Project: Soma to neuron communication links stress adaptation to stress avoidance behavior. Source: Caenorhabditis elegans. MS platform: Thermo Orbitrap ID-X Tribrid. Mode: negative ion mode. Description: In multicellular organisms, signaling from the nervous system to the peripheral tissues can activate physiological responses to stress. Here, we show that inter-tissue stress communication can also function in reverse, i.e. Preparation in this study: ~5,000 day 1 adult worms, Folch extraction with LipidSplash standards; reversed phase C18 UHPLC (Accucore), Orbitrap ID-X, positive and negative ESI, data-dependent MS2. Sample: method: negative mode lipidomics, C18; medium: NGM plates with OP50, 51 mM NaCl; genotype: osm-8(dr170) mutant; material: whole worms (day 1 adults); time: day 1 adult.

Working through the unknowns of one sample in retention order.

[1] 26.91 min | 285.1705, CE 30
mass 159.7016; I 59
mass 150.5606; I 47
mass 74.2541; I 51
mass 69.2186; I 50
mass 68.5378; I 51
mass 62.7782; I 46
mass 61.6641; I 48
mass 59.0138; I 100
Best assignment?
The ion is C15H25O5-. This scan alone may not settle the call. Some main peaks are unassigned, so the spectrum may be mixed. The spectrum may be mixed.

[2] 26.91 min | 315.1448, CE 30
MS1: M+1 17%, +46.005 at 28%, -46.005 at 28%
mass 284.6862; I 21
mass 169.0968; I 20
mass 97.9043; I 18
mass 87.0090; I 40; ann C3H3O3-
mass 71.0135; I 20; ann C3H3O2-
mass 70.9116; I 18
mass 59.0139; I 100; ann C2H3O2-
mass 54.8990; I 18
Identity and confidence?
Tentative composition C15H23O7-. This scan alone may not settle the call.

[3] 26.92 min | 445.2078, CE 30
mass 145.1912; I 35
mass 61.9551; I 36
mass 59.0139; I 100; ann C2H3O2-
Which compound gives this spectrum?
The ion is C21H33O10-. This scan alone may not settle the call. The spectrum may be mixed.

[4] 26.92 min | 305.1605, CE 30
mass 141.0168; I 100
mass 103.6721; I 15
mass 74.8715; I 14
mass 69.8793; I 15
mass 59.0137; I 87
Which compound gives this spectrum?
Tentative composition C14H25O7-. This scan alone may not settle the call. Some main peaks are unassigned, so the spectrum may be mixed. The spectrum may be mixed.

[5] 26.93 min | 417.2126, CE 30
mass 149.2864; I 19
mass 85.1764; I 17
mass 64.8513; I 19
mass 59.0138; I 100; ann C2H3O2-
What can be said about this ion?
Tentative composition C20H33O9-. This scan alone may not settle the call. The spectrum may be mixed.

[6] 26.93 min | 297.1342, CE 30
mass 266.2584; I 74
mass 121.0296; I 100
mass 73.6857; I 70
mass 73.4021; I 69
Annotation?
Tentative composition C15H21O6-. This scan alone may not settle the call. The spectrum may be mixed.

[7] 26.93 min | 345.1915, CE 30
mass 295.7529; I 21
mass 159.0644; I 17
mass 126.0297; I 18
mass 120.0056; I 18
mass 87.0090; I 28; ann C3H3O3-
mass 59.0138; I 100; ann C2H3O2-
What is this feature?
Tentative composition C17H29O7-. The spectrum may be mixed.

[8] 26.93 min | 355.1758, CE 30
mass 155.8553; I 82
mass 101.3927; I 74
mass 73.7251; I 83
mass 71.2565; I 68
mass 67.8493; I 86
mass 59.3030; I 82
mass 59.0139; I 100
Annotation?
Tentative composition C18H27O7-. This scan alone may not settle the call. Some main peaks are unassigned, so the spectrum may be mixed. The spectrum may be mixed.

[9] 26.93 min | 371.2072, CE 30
mass 186.7346; I 27
mass 143.0706; I 33; ann C7H11O3-
mass 59.8262; I 28
mass 59.0139; I 100; ann C2H3O2-
What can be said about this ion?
Tentative composition C19H31O7-. The spectrum may be mixed.

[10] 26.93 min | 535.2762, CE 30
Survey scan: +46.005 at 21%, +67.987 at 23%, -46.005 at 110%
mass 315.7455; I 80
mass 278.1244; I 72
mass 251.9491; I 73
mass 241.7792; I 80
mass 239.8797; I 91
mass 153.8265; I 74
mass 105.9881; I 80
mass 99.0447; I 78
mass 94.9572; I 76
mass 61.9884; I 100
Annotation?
Tentative composition C25H43O12-. Another ion of the same compound would help confirm this. Some main peaks are unassigned, so the spectrum may be mixed.

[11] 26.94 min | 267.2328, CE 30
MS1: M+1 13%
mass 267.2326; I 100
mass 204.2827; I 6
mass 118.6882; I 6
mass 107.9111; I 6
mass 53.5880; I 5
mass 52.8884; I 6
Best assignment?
The ion is C17H31O2-. This scan alone may not settle the call.

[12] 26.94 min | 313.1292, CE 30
mass 194.4651; I 19
mass 126.1944; I 18
mass 121.9595; I 18
mass 108.6972; I 19
mass 59.0139; I 100; ann C2H3O2-
Identity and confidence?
Tentative composition C15H21O7-. This scan alone may not settle the call. The spectrum may be mixed.

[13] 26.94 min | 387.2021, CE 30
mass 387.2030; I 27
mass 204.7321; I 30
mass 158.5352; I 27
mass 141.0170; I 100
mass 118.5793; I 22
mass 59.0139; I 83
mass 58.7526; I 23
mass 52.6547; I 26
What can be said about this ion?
Tentative composition C19H31O8-. This scan alone may not settle the call. Some main peaks are unassigned, so the spectrum may be mixed. The spectrum may be mixed.

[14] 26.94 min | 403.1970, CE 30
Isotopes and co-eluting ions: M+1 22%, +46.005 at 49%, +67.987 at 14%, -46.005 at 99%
mass 209.3409; I 26
mass 59.0139; I 100; ann C2H3O2-
mass 51.1335; I 25
Which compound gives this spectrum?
The ion is C19H31O9-. This scan alone may not settle the call.

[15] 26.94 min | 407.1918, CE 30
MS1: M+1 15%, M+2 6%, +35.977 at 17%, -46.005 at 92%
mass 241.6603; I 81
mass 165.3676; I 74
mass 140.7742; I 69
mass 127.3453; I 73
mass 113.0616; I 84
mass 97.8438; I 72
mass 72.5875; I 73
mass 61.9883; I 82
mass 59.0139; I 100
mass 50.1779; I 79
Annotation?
Tentative composition C18H31O10-. Some main peaks are unassigned, so the spectrum may be mixed.

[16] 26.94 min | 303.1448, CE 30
mass 186.0159; I 19
mass 185.0819; I 21; ann C9H13O4- (loss of C5H10O3)
mass 155.8580; I 18
mass 87.0089; I 35; ann C3H3O3-
mass 59.0138; I 100; ann C2H3O2-
What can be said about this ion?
The ion is C14H23O7-. This scan alone may not settle the call. The spectrum may be mixed.

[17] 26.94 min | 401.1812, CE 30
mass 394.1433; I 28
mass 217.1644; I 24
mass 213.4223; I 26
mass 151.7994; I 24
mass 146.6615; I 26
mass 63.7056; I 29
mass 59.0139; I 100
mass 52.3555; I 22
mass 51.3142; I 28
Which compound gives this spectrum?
Tentative composition C19H29O9-. Some main peaks are unassigned, so the spectrum may be mixed. The spectrum may be mixed.

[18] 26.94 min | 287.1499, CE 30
mass 186.3073; I 16
mass 147.0833; I 13
mass 63.1175; I 12
mass 59.0138; I 100; ann C2H3O2-
mass 56.7639; I 14
Annotation?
The ion is C14H23O6-. This scan alone may not settle the call. The spectrum may be mixed.

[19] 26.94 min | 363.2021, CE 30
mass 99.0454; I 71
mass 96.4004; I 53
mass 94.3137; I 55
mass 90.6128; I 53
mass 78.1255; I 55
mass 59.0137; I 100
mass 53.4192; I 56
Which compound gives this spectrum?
The ion is C17H31O8-. Some main peaks are unassigned, so the spectrum may be mixed. The spectrum may be mixed.

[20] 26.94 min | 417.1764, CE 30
mass 135.5165; I 20
mass 85.0766; I 21
mass 59.0139; I 100; ann C2H3O2-
mass 56.7657; I 22
Best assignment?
The ion is C19H29O10-. This scan alone may not settle the call. The spectrum may be mixed.

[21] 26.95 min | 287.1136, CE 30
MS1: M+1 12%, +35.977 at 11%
mass 287.1143; I 16; ann C13H19O7- precursor
mass 249.0668; I 12
mass 88.2430; I 12
mass 77.4082; I 12
mass 59.0138; I 100; ann C2H3O2-
mass 54.0898; I 13
mass 52.5100; I 12
Which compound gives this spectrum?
The ion is C13H19O7-. This scan alone may not settle the call.

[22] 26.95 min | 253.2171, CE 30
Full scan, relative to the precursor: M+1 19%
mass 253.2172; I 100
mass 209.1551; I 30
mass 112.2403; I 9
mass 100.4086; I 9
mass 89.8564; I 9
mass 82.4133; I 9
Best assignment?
The ion is C16H29O2-. This scan alone may not settle the call.

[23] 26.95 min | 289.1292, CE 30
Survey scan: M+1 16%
mass 260.1534; I 16
mass 196.6018; I 17
mass 113.0604; I 19; ann C6H9O2- (loss of C7H12O5)
mass 59.0139; I 100; ann C2H3O2-
What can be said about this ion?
Tentative composition C13H21O7-.

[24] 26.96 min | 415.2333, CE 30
mass 415.2349; I 22; ann C21H35O8- precursor
mass 297.9186; I 24
mass 159.9238; I 22
mass 143.0709; I 29; ann C7H11O3-
mass 59.0138; I 100; ann C2H3O2-
What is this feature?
Tentative composition C21H35O8-. The spectrum may be mixed.

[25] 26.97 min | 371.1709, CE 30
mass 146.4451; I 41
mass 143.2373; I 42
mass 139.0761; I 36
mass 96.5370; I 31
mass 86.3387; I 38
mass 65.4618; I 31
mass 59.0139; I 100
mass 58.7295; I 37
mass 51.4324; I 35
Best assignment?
Tentative composition C18H27O8-. This scan alone may not settle the call. Some main peaks are unassigned, so the spectrum may be mixed. The spectrum may be mixed.

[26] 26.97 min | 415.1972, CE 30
mass 182.3083; I 25
mass 87.0085; I 26; ann C3H3O3-
mass 83.7524; I 20
mass 71.6440; I 25
mass 59.0138; I 100; ann C2H3O2-
mass 58.6405; I 22
What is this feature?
The ion is C20H31O9-. The spectrum may be mixed.

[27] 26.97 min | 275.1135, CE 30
mass 143.0724; I 33
mass 106.0221; I 35
mass 59.0137; I 100; ann C2H3O2-
Identity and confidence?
Tentative composition C12H19O7-. The spectrum may be mixed.

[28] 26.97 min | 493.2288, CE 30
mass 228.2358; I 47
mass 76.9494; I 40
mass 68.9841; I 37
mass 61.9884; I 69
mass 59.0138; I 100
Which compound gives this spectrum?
Tentative composition C22H37O12-. Another ion of the same compound would help confirm this. Some main peaks are unassigned, so the spectrum may be mixed. The spectrum may be mixed.

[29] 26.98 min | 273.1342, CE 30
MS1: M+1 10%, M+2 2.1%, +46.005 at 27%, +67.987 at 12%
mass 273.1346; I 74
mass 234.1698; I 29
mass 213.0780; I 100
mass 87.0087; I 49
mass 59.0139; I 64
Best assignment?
The ion is C13H21O6-. This scan alone may not settle the call.

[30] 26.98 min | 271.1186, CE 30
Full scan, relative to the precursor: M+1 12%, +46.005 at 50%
mass 271.1200; I 100; ann C13H19O6- precursor
mass 87.0086; I 47; ann C3H3O3- (loss of C10H16O3)
mass 56.0044; I 32
Best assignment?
The ion is C13H19O6-. This scan alone may not settle the call.
